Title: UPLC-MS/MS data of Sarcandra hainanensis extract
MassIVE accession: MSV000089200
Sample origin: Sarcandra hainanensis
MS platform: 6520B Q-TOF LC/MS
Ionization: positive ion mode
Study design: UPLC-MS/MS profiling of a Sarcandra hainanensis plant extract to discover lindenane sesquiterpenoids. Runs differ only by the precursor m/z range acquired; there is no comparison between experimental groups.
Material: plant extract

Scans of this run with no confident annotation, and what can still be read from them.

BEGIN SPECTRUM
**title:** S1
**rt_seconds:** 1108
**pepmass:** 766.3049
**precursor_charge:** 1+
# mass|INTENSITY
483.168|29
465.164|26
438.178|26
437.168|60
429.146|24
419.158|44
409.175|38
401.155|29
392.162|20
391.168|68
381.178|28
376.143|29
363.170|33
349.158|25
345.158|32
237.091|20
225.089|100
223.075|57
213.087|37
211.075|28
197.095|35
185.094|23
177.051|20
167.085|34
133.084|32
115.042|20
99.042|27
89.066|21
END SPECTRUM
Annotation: The ion is C40H48NO14+. This scan alone may not settle the call. Estimated probability 0.95.
Fragment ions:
  167.085 C13H11+
  185.094 C13H13O+
  197.095 C14H13O+
  211.075 C14H11O2+
  223.075 C15H11O2+
  237.091 C16H13O2+
  345.158 C19H23NO5+•
  349.158 C26H21O+
  376.143 C12H26NO12+
  381.178 C19H27NO7+•
  391.168 C28H23O2+
  392.162 C27H22NO2+
  401.155 C22H25O7+
  409.175 C28H25O3+
  437.168 C21H27NO9+•
  438.178 C14H32NO14+
  465.164 C30H25O5+
  483.168 C19H31O14+

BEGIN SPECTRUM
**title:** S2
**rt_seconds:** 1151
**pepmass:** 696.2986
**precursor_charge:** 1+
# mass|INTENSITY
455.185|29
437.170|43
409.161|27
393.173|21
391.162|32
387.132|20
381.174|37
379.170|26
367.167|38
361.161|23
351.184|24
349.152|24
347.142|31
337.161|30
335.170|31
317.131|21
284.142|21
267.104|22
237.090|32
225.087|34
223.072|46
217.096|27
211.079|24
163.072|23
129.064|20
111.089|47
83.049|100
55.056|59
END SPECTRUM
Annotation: Best ion formula, uncertain: C37H46NO12+. Estimated probability 0.57.
Fragment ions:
  83.049 C5H7O+
  211.079 C7H15O7+
  237.090 C16H13O2+
  267.104 C10H19O8+
  284.142 C21H18N+
  317.131 C25H17+
  335.170 C15H27O8+
  337.161 C18H25O6+
  347.142 C26H19O+
  349.152 C18H23NO6+•
  351.184 C22H25NO3+•
  361.161 C20H25O6+
  367.167 C26H23O2+
  379.170 C27H23O2+
  381.174 C16H29O10+
  391.162 C20H25NO7+•
  393.173 C17H29O10+
  409.161 C24H25O6+
  455.185 C29H27O5+

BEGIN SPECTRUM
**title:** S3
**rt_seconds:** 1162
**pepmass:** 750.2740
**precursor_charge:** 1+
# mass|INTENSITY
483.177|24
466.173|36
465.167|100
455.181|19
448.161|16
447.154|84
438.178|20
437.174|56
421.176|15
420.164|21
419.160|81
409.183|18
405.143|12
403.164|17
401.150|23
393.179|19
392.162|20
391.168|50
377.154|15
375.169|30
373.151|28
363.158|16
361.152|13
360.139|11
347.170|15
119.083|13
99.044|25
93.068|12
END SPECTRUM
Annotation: Best ion formula, uncertain: C39H44NO14+. This scan alone may not settle the call. Estimated probability 0.81.
Fragment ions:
  93.068 C7H9+
  99.044 C5H7O2+
  347.170 C16H27O8+
  361.152 C19H23NO6+•
  363.158 C23H23O4+
  373.151 C20H23NO6+•
  377.154 C27H21O2+
  391.168 C28H23O2+
  392.162 C27H22NO2+
  393.179 C20H27NO7+•
  401.150 C29H21O2+
  403.164 C29H23O2+
  409.183 C21H29O8+
  419.160 C29H23O3+
  421.176 C29H25O3+
  437.174 C29H25O4+
  447.154 C30H23O4+
  455.181 C29H27O5+
  465.167 C30H25O5+
  483.177 C30H27O6+

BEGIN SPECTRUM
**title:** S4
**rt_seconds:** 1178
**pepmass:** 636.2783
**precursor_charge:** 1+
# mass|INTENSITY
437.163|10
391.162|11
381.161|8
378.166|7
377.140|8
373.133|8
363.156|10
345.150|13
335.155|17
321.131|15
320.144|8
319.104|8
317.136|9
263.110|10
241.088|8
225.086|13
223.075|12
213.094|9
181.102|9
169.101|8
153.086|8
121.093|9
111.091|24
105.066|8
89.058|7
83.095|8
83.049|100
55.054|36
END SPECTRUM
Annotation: Fragments with one fitting formula: 169.101 C13H13+, 111.091 C6H11N2+, 89.058 C4H9O2+, 55.054 C4H7+. No formula scored well. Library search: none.

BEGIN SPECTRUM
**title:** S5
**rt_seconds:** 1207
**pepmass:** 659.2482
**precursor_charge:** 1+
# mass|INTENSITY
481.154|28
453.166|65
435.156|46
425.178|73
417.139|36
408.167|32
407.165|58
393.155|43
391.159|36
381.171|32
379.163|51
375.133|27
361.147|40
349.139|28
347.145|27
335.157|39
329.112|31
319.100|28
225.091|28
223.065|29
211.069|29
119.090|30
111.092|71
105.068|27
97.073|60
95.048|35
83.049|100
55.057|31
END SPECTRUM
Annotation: Best ion formula, uncertain: C37H39O11+. Another ion of the same compound would help confirm this. Estimated probability 0.66.
Fragment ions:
  83.049 C5H7O+
  95.048 C6H7O+
  319.100 C13H19O9+
  347.145 C19H23O6+
  349.139 C22H21O4+
  361.147 C16H25O9+
  381.171 C23H25O5+
  391.159 C17H27O10+
  393.155 C20H25O8+
  417.139 C18H25O11+
  425.178 C21H29O9+
  435.156 C29H23O4+
  453.166 C29H25O5+

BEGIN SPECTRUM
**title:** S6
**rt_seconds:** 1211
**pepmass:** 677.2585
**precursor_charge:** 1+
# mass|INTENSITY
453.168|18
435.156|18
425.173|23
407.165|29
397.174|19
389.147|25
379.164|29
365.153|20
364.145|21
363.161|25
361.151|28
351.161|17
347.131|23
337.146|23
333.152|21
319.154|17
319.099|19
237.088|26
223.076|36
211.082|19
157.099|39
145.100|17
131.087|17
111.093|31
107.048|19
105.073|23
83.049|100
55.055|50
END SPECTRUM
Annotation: C37H41O12+; most likely C37H40O12 as [M+H]+. No structure assigned. This scan alone may not settle the call. Estimated probability 0.78.
Fragment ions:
  55.055 C4H7+
  83.049 C5H7O+
  107.048 C7H7O+
  145.100 C11H13+
  157.099 C12H13+
  211.082 C7H15O7+
  237.088 C16H13O2+
  319.099 C13H19O9+
  319.154 C18H23O5+
  333.152 C15H25O8+
  337.146 C14H25O9+
  347.131 C15H23O9+
  351.161 C15H27O9+
  363.161 C16H27O9+
  364.145 C26H20O2+•
  365.153 C26H21O2+
  425.173 C28H25O4+
  435.156 C29H23O4+
  453.168 C29H25O5+

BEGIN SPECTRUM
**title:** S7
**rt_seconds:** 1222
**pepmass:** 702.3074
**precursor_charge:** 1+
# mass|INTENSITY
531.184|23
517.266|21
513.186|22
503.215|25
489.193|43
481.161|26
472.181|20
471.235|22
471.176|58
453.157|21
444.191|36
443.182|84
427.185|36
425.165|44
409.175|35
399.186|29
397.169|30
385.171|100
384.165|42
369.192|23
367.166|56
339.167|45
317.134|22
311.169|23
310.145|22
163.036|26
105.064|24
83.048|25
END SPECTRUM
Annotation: Fragments with one fitting formula: 105.064 C3H9N2O2+. No formula scored well. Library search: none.

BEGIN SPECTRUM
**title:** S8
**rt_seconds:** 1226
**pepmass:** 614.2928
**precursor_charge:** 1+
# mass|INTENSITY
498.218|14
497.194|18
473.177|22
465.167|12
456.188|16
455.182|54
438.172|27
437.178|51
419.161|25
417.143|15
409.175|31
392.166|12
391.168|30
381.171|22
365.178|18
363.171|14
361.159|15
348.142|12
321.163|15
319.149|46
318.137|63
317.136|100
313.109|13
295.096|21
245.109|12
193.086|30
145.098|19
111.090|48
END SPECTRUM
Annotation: No formula scored well. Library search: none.

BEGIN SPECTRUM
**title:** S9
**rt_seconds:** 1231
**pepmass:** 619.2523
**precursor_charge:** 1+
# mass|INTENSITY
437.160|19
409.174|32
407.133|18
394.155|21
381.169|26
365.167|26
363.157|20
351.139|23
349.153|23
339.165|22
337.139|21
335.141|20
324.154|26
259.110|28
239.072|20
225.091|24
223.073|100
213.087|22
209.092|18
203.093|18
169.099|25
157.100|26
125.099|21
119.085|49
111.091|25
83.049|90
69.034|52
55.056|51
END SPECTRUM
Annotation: Fragments with one fitting formula: 119.085 C9H11+, 111.091 C6H11N2+. No formula scored well. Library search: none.

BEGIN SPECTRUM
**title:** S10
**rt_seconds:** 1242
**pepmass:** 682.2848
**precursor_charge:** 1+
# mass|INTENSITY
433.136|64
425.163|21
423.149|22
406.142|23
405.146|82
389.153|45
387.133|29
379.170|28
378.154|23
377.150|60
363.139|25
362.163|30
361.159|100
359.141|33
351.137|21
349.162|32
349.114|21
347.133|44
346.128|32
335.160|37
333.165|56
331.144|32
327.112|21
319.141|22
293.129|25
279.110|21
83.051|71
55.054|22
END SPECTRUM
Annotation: Fragments with one fitting formula: 55.054 C4H7+. No formula scored well. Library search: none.

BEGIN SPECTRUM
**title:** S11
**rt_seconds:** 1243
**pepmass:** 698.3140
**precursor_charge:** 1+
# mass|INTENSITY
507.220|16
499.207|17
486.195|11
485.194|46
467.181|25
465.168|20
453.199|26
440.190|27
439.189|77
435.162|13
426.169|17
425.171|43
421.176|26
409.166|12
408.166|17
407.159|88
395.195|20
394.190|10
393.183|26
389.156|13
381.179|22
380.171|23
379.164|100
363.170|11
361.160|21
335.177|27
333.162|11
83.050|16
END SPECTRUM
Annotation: Best ion formula, uncertain: C38H44N5O8+. Estimated probability 0.56.
Fragment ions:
  83.050 C5H7O+
  381.179 C22H25N2O4+
  393.183 C28H25O2+
  395.195 C23H27N2O4+
  426.169 C27H24NO4+
  439.189 C29H27O4+
  465.168 C30H25O5+
  485.194 C30H29O6+
  507.220 C27H31N4O6+

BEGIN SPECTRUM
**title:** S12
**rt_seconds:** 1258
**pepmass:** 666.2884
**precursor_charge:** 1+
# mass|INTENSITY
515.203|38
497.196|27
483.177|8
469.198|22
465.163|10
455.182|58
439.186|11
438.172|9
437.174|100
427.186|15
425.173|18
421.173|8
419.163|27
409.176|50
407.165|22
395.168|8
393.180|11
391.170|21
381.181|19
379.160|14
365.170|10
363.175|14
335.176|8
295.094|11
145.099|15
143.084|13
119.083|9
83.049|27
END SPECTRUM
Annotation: C36H44NO11+; most likely C36H40O11 as [M+NH4]+. No structure assigned. Estimated probability 0.93.
Fragment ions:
  83.049 C5H7O+
  143.084 C11H11+
  295.094 C18H15O4+
  335.176 C26H23+
  363.175 C27H23O+
  365.170 C23H25O4+
  381.181 C27H25O2+
  393.180 C28H25O2+
  395.168 C20H27O8+
  409.176 C28H25O3+
  425.173 C28H25O4+
  427.186 C28H27O4+
  438.172 C21H28NO9+
  439.186 C29H27O4+
  455.182 C29H27O5+
  469.198 C30H29O5+
  497.196 C24H33O11+
  515.203 C31H31O7+

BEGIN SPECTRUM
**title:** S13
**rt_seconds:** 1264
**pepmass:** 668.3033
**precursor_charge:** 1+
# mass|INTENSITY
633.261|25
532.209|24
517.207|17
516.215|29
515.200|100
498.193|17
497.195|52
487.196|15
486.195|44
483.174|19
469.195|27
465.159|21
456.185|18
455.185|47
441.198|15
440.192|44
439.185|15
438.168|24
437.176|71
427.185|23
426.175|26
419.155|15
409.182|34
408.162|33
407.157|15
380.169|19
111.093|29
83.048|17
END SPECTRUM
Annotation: Best ion formula, uncertain: C36H46NO11+. The call may need more than this one scan. Estimated probability 0.60.
Fragment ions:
  83.048 C5H7O+
  380.169 C19H26NO7+
  407.157 C20H25NO8+•
  408.162 C20H26NO8+
  409.182 C21H29O8+
  426.175 C20H28NO9+
  427.185 C28H27O4+
  437.176 C22H29O9+
  438.168 C25H26O7+•
  440.192 C21H30NO9+
  441.198 C21H31NO9+•
  456.185 C21H30NO10+
  465.159 C22H27NO10+•
  469.195 C22H31NO10+•
  483.174 C22H29NO11+•
  486.195 C22H32NO11+
  498.193 C23H32NO11+
  516.215 C31H32O7+•
  532.209 C31H32O8+•

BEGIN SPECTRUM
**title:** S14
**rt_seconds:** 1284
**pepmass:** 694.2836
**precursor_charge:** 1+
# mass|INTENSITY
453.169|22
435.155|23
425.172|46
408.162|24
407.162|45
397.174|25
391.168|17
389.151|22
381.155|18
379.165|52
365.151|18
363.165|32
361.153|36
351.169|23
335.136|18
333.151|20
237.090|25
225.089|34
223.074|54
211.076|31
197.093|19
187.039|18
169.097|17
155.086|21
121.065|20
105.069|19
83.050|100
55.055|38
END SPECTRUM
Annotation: The ion is C37H44NO12+. This scan alone may not settle the call. Estimated probability 0.97.
Fragment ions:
  55.055 C4H7+
  83.050 C5H7O+
  105.069 C8H9+
  121.065 C8H9O+
  187.039 C11H7O3+
  211.076 C14H11O2+
  223.074 C15H11O2+
  237.090 C16H13O2+
  333.151 C15H25O8+
  335.136 C17H21NO6+•
  365.151 C26H21O2+
  379.165 C27H23O2+
  391.168 C28H23O2+
  407.162 C28H23O3+
  408.162 C20H26NO8+
  425.172 C28H25O4+
  453.169 C29H25O5+

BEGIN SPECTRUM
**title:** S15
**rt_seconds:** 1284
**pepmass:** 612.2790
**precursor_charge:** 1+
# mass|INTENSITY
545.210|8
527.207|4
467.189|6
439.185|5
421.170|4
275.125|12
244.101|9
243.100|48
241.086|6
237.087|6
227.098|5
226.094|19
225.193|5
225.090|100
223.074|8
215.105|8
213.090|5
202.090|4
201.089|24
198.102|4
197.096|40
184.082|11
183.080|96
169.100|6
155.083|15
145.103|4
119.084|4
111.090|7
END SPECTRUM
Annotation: C33H42NO10+; most likely C33H38O10 as [M+NH4]+. No structure assigned. Estimated probability 0.86.
Fragment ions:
  119.084 C9H11+
  169.100 C13H13+
  183.080 C13H11O+
  197.096 C14H13O+
  201.089 C13H13O2+
  213.090 C14H13O2+
  215.105 C14H15O2+
  223.074 C15H11O2+
  241.086 C15H13O3+
  243.100 C15H15O3+
  275.125 C16H19O4+
  467.189 C23H31O10+
  527.207 C32H31O7+

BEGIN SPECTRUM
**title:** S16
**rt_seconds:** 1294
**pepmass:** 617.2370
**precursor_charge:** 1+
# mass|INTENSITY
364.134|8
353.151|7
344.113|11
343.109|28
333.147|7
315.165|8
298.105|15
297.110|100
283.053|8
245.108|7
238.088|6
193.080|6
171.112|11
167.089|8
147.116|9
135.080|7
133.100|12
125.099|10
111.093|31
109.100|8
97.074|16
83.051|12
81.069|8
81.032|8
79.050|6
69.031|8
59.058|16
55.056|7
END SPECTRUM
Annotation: Best ion formula, uncertain: C33H38NaO10+. Another ion of the same compound would help confirm this. Estimated probability 0.68.
Fragment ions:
  69.031 C2H6NaO+
  81.032 C3H6NaO+
  81.069 C6H9+
  133.100 C10H13+
  135.080 C9H11O+
  147.116 C11H15+
  298.105 C14H18O7+•
  315.165 C12H27O9+

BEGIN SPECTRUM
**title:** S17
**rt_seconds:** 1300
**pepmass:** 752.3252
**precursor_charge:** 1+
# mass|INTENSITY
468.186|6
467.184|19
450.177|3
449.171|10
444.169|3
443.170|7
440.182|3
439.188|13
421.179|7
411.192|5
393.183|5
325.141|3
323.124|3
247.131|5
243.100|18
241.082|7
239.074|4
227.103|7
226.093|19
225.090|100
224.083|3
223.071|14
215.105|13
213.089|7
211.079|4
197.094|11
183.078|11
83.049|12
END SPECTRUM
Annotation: C40H50NO13+; most likely C40H46O13 as [M+NH4]+. No structure assigned. Estimated probability 0.78.
Fragment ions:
  83.049 C5H7O+
  197.094 C14H13O+
  213.089 C14H13O2+
  215.105 C14H15O2+
  243.100 C15H15O3+
  247.131 C15H19O3+
  393.183 C28H25O2+
  411.192 C28H27O3+
  421.179 C29H25O3+
  439.188 C29H27O4+
  443.170 C24H27O8+
  467.184 C30H27O5+
Chance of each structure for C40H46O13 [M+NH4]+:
  CC=C(C)C(=O)OCC1(O)C2CC2C2(C)C1CC1=C(COC(=O)CCC(=O)O)C(=O)OC13C1C(=C(C)C(=O)OC)C(=O)C(O)C4(C)C1=C(CC32)C1CC14, p=10%
  none of these, p=90%

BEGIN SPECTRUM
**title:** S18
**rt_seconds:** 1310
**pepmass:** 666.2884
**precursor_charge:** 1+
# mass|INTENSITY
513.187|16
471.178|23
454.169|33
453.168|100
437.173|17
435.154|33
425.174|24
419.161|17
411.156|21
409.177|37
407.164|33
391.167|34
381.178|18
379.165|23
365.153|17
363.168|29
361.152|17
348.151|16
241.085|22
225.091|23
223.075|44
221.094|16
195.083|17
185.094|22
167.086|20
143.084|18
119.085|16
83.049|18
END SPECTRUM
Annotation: Fragments with one fitting formula: 119.085 C9H11+. No formula scored well. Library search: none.

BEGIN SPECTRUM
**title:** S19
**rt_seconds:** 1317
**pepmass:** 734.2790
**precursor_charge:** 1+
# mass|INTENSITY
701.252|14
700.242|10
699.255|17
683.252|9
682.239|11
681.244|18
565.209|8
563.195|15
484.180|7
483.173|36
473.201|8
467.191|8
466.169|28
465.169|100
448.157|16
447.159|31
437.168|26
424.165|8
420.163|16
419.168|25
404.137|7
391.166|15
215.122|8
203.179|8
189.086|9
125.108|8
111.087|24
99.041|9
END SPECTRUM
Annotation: Best ion formula, uncertain: C39H44NO13+. Estimated probability 0.58.
Fragment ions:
  203.179 C15H23+
  391.166 C28H23O2+
  404.137 C13H26NO13+
  419.168 C22H27O8+
  420.163 C21H26NO8+
  437.168 C21H27NO9+•
  447.159 C30H23O4+
  448.157 C22H26NO9+
  465.169 C30H25O5+
  466.169 C22H28NO10+
  467.191 C23H31O10+
  473.201 C22H33O11+
  483.173 C22H29NO11+•
  484.180 C22H30NO11+
  563.195 C27H33NO12+•
  682.239 C39H38O11+•
